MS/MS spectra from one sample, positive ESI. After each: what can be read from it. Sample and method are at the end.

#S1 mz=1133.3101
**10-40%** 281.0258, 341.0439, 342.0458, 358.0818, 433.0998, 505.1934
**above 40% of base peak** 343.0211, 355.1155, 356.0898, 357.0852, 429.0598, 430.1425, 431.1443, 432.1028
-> Likely siloxane background ion. This scan alone may not settle the call. Retention time: 68.3 min.

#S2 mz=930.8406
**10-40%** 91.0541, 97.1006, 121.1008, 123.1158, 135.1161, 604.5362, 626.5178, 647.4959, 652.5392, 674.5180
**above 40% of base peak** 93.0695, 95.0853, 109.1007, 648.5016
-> Ion formula probably C59H112NO6+. Retention time: 69.7 min.
Annotated peaks: m/z 91.0541 C7H7+; m/z 93.0695 C7H9+; m/z 95.0853 C7H11+; m/z 97.1006 C7H13+; m/z 109.1007 C8H13+; m/z 121.1008 C9H13+; m/z 123.1158 C9H15+; m/z 135.1161 C10H15+

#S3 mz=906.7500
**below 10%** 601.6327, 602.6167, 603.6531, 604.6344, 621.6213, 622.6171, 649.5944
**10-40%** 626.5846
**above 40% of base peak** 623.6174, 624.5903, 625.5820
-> Ion formula probably C58H100NO6+. This scan alone may not settle the call. Retention time: 70.1 min.
Annotated peaks: m/z 624.5903 C39H78NO4+

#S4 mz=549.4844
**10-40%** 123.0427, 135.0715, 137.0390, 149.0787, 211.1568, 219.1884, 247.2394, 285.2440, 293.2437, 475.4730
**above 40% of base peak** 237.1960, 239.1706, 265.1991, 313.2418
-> Ion formula C35H65O4+; adduct and structure open. This scan alone may not settle the call. Much of the strong signal is not assigned to this ion. Retention time: 69.8 min.

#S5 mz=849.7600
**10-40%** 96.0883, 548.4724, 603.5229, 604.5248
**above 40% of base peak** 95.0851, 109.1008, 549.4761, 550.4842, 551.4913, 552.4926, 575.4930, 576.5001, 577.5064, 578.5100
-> Ion formula probably C52H101N2O6+. Another ion of the same compound would help confirm this. Retention time: 69.0 min.
Annotated peaks: m/z 95.0851 C7H11+; m/z 109.1008 C8H13+; m/z 577.5064 C36H67NO4+•; m/z 578.5100 C36H68NO4+; m/z 603.5229 C38H69NO4+•; m/z 604.5248 C38H70NO4+

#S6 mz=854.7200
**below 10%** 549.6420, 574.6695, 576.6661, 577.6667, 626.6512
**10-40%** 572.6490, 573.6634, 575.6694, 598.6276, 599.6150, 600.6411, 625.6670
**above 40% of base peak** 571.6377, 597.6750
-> Ion formula probably C54H96NO6+. This scan alone may not settle the call. Retention time: 69.8 min.

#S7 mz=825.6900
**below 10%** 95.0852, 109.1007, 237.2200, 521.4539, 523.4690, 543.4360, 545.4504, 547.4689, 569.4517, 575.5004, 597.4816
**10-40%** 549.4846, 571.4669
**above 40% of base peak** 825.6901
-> Ion formula probably C51H94NaO6+. Retention time: 68.8 min.
Annotated peaks: m/z 95.0852 C7H11+; m/z 109.1007 C8H13+; m/z 237.2200 C16H29O+; m/z 545.4504 C33H62NaO4+; m/z 569.4517 C35H62NaO4+; m/z 571.4669 C35H64NaO4+; m/z 597.4816 C37H66NaO4+; m/z 825.6901 C51H94NaO6+ (precursor)

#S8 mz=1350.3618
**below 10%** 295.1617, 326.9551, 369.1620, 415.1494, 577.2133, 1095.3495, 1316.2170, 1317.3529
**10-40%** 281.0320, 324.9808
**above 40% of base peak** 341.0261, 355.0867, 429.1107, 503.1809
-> Likely siloxane background ion. This scan alone may not settle the call. Retention time: 70.0 min.

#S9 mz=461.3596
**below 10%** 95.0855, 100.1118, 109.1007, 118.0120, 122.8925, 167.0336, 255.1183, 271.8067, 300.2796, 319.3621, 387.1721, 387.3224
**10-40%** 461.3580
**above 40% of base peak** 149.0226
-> Ion C29H49O4+, likely [M+H]+ of C29H48O4; structure open. Class: Benzene and substituted derivatives. Retention time: 69.3 min.
Ranked candidates for C29H48O4 [M+H]+: 1-O-decyl 2-O-undecyl benzene-1,2-dicarboxylate, CCCCCCCCCCCOC(=O)c1ccccc1C(=O)OCCCCCCCCCC: 0.16; 2-henicosoxycarbonylbenzoic acid, CCCCCCCCCCCCCCCCCCCCCOC(=O)c1ccccc1C(=O)O: 0.10; 2-O-heptan-2-yl 1-O-tetradecyl benzene-1,2-dicarboxylate, CCCCCCCCCCCCCCOC(=O)c1ccccc1C(=O)OC(C)CCCCC: 0.03; none of these: 0.71
Annotated peaks: m/z 149.0226 C8H5O3+; m/z 167.0336 C8H7O4+; m/z 461.3580 C29H49O4+ (precursor)

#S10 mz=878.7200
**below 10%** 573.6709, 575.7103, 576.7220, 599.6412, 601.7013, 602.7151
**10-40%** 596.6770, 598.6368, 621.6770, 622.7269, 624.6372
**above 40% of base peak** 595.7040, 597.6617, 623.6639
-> Ion formula probably C56H96NO6+. Retention time: 69.0 min.

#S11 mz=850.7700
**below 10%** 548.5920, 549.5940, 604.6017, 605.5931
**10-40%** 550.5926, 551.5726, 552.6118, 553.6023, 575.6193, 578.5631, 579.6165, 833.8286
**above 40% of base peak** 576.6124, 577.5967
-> Ion formula C53H102NO6+; adduct and structure open. The selected precursor is its M+2 isotope peak. Retention time: 70.0 min.

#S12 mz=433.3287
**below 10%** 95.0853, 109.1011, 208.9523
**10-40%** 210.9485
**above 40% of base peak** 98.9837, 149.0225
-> Ion formula probably C27H45O4+. Much of the strong signal is not assigned to this ion. Retention time: 68.5 min.

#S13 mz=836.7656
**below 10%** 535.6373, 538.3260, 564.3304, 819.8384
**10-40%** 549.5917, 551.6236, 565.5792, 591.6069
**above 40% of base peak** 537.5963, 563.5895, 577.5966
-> Ion formula C52H102NO6+; adduct and structure open. This scan alone may not settle the call. Retention time: 70.1 min.

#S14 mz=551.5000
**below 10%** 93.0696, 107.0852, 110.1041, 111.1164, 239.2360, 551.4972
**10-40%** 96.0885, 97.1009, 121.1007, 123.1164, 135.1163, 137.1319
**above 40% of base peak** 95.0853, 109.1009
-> Ion formula probably C35H67O4+. Class: Glycerolipids. This scan alone may not settle the call. Retention time: 69.8 min.
Annotated peaks: m/z 93.0696 C7H9+; m/z 95.0853 C7H11+; m/z 97.1009 C7H13+; m/z 107.0852 C8H11+; m/z 109.1009 C8H13+; m/z 111.1164 C8H15+; m/z 121.1007 C9H13+; m/z 123.1164 C9H15+; m/z 135.1163 C10H15+; m/z 137.1319 C10H17+; m/z 239.2360 C16H31O+; m/z 551.4972 C35H67O4+ (precursor)

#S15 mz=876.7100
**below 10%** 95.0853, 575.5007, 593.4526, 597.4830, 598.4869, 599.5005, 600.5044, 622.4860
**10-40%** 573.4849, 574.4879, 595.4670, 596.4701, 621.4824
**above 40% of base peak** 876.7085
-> Ion formula probably C55H96NaO6+. Retention time: 68.3 min.

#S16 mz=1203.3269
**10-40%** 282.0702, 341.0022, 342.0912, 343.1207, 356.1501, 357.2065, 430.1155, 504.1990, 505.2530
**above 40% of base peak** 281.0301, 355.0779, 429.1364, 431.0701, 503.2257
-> Likely siloxane background ion. This scan alone may not settle the call. Retention time: 68.9 min.

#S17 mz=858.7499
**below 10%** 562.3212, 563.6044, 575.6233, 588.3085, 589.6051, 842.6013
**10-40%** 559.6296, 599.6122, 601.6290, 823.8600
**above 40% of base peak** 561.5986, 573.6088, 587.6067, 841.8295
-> Ion formula probably C54H100NO6+. Retention time: 68.5 min.

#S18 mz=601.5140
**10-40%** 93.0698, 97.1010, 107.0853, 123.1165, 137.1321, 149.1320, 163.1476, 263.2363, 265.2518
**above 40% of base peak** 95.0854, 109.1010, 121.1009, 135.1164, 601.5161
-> Ion C39H69O4+, likely [M+H-H2O]+ of C39H70O5; structure open. Retention time: 69.2 min.
Annotated peaks: m/z 93.0698 C7H9+; m/z 95.0854 C7H11+; m/z 97.1010 C7H13+; m/z 107.0853 C8H11+; m/z 109.1010 C8H13+; m/z 121.1009 C9H13+; m/z 123.1165 C9H15+; m/z 135.1164 C10H15+; m/z 137.1321 C10H17+; m/z 149.1320 C11H17+; m/z 163.1476 C12H19+; m/z 263.2363 C18H31O+; m/z 265.2518 C18H33O+; m/z 601.5161 C39H69O4+ (precursor)

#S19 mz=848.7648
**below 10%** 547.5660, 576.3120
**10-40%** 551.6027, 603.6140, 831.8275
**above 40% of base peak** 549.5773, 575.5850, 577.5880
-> Ion formula C53H102NO6+; adduct and structure open. This scan alone may not settle the call. Retention time: 69.8 min.

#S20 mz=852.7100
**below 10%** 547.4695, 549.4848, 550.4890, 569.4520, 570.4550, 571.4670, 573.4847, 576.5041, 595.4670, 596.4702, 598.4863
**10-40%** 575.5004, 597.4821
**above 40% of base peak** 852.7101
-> Ion formula probably C53H96NaO6+. Retention time: 68.9 min.

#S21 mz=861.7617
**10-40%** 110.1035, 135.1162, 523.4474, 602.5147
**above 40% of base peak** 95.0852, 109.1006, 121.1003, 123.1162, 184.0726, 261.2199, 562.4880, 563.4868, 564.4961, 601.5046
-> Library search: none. No formula scored well. By mass alone: 135.1162 C10H15+, 123.1162 C9H15+, 121.1003 C9H13+, 109.1006 C8H13+, 95.0852 C7H11+. Retention time: 68.7 min.

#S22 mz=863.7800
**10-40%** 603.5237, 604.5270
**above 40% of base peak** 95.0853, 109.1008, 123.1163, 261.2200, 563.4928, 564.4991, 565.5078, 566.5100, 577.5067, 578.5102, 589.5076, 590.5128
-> Ion formula probably C53H103N2O6+. Another ion of the same compound would help confirm this. Retention time: 69.5 min.
Annotated peaks: m/z 95.0853 C7H11+; m/z 109.1008 C8H13+; m/z 123.1163 C9H15+; m/z 261.2200 C18H29O+; m/z 564.4991 C35H66NO4+; m/z 566.5100 C35H68NO4+; m/z 577.5067 C36H67NO4+•; m/z 578.5102 C36H68NO4+; m/z 590.5128 C37H68NO4+; m/z 604.5270 C38H70NO4+

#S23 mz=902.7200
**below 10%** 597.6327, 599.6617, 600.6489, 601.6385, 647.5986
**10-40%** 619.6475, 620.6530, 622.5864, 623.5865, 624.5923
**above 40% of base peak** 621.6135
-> Ion formula probably C58H96NO6+. This scan alone may not settle the call. Retention time: 68.5 min.
Annotated peaks: m/z 621.6135 C41H81O3+

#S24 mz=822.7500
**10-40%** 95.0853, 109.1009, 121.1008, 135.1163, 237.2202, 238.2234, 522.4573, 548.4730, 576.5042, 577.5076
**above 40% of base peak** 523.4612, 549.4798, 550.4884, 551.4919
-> Ion formula C51H100NO6+; adduct and structure open. Retention time: 68.7 min.

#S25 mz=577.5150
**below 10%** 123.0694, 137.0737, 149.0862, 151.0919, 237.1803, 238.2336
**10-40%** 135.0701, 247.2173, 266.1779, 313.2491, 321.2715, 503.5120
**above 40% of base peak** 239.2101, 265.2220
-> Ion formula C37H69O4+; adduct and structure open. This scan alone may not settle the call. Much of the strong signal is not assigned to this ion. Retention time: 69.7 min.

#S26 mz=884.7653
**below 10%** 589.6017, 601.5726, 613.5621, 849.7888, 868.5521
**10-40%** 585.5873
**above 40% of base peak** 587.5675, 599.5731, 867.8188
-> Ion formula probably C56H102NO6+. Retention time: 68.7 min.

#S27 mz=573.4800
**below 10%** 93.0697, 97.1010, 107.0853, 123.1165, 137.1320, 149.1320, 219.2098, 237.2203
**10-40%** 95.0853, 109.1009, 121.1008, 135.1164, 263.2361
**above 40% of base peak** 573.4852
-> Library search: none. No formula scored well. By mass alone: 149.1320 C11H17+, 137.1320 C10H17+, 135.1164 C10H15+, 123.1165 C9H15+, 121.1008 C9H13+, 109.1009 C8H13+, 107.0853 C8H11+, 97.1010 C7H13+, 95.0853 C7H11+, 93.0697 C7H9+. Retention time: 69.1 min.

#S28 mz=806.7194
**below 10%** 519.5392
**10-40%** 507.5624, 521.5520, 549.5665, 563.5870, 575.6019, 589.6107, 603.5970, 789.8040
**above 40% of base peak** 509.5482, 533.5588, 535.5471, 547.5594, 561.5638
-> Ion formula probably C50H96NO6+. This scan alone may not settle the call. Retention time: 68.4 min.

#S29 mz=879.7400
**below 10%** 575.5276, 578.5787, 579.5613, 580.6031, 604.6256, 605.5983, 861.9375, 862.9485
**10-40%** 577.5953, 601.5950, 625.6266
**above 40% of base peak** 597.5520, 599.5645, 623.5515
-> Ion formula C55H100NaO6+; adduct and structure open. This scan alone may not settle the call. Retention time: 70.1 min.

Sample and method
Organism or sample type: Mus musculus
Mass spectrometer: LTQ Orbitrap Velos
Preparation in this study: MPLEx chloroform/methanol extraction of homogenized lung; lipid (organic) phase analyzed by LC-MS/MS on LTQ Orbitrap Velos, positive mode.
Sample: material: lung; method: lipidomics LC-MS/MS positive mode, LTQ Orbitrap Velos; time: 1 days
Data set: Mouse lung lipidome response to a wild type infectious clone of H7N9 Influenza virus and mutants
Tags: omics, lipidomics, H7N9
